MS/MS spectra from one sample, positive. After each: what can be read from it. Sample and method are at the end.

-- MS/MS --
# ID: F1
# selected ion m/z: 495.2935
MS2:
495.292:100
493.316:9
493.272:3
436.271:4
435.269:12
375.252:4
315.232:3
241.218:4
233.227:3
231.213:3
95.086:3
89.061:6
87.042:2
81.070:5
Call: Tentative composition C25H44NaO8+. A better scan would help confirm this. tR 319 s.

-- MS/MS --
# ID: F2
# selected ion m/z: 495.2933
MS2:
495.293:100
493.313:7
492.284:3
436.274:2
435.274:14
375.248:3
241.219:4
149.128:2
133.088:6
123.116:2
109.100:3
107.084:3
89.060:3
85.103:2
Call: Tentative composition C25H44NaO8+. tR 318 s.

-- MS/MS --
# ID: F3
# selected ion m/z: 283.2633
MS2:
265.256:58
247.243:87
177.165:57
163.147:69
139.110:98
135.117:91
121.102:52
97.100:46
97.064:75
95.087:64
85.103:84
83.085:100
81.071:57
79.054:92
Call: Ion formula C18H35O2+; adduct and structure open. A better scan would help confirm this. tR 315 s.

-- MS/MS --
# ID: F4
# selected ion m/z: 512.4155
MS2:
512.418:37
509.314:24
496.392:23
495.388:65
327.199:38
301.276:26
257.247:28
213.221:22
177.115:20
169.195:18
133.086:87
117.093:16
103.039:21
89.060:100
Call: C26H58NO8+; most likely C26H54O8 as [M+NH4]+. No structure assigned. tR 316 s.
Chance of each structure for C26H54O8 [M+NH4]+: Dodecylheptaglycol, CCCCCCCCCCCCOCCOCCOCCOCCOCCOCCOCCO: 44%; CCCCCCOCCOCCOCCOCCOCCOCCOCCOCCCCCC: 9%; none of these: 47%
Assigned peaks: 89.060 C4H9O2+; 103.039 C4H7O3+; 133.086 C6H13O3+; 169.195 C12H25+; 177.115 C11H15NO+•; 213.221 C14H29O+; 257.247 C16H33O2+; 495.388 C26H55O8+ (loss of NH3); 512.418 C26H58NO8+ (precursor)

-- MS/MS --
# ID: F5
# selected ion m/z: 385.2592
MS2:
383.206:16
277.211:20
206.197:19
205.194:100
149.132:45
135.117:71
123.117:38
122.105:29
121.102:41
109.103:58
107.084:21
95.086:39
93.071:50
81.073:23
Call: C21H37O6+; most likely C21H36O6 as [M+H]+. No structure assigned. tR 297 s.

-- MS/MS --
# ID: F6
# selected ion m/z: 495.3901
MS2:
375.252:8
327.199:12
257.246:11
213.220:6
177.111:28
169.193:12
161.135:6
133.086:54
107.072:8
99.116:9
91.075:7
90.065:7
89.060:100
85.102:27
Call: Tentatively Dodecylheptaglycol, CCCCCCCCCCCCOCCOCCOCCOCCOCCOCCOCCO or a related isomer (C26H54O8, [M+H]+). tR 314 s.
Chance of each structure for C26H54O8 [M+H]+: Dodecylheptaglycol, CCCCCCCCCCCCOCCOCCOCCOCCOCCOCCOCCO: 28%; none of these: 72%
Assigned peaks: 85.102 C6H13+; 89.060 C4H9O2+; 91.075 C4H11O2+; 99.116 C7H15+; 133.086 C6H13O3+; 177.111 C8H17O4+

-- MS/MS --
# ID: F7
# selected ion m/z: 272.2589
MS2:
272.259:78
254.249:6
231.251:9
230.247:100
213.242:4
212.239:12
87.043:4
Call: C16H34NO2+; most likely C16H33NO2 as [M+H]+. No structure assigned. A better scan would help confirm this. tR 288 s.
Chance of each structure for C16H33NO2 [M+H]+: N-dodecyl-N-(2-hydroxyethyl)acetamide, CCCCCCCCCCCCN(CCO)C(C)=O: 18%; none of these: 82%
Assigned peaks: 87.043 C4H7O2+ (loss of C12H27N); 212.239 C14H30N+ (loss of C2H4O2); 230.247 C14H32NO+ (loss of C2H2O); 254.249 C16H32NO+ (loss of H2O); 272.259 C16H34NO2+ (precursor)

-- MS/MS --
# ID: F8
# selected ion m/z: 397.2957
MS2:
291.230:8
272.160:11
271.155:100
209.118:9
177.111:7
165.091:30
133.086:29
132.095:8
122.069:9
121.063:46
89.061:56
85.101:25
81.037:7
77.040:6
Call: Tentative composition C23H41O5+. A better scan would help confirm this. tR 309 s.
Assigned peaks: 85.101 C6H13+; 165.091 C10H13O2+; 209.118 C12H17O3+ (loss of C11H24O2); 271.155 C14H23O5+ (loss of C9H18)

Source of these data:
Sample origin: Homo sapiens
Instrument: maXis
Study design: Fecal swab extracts from American Gut participants were profiled by untargeted LC-MS/MS. The design compares people who eat more than 30 types of plants per week with those who eat fewer than 10.
Extract: 90% ethanol-water
Material: feces (swab extract)
Project: AMG Veg 500 09222016
Tags: fecal, American Gut, plant eaters
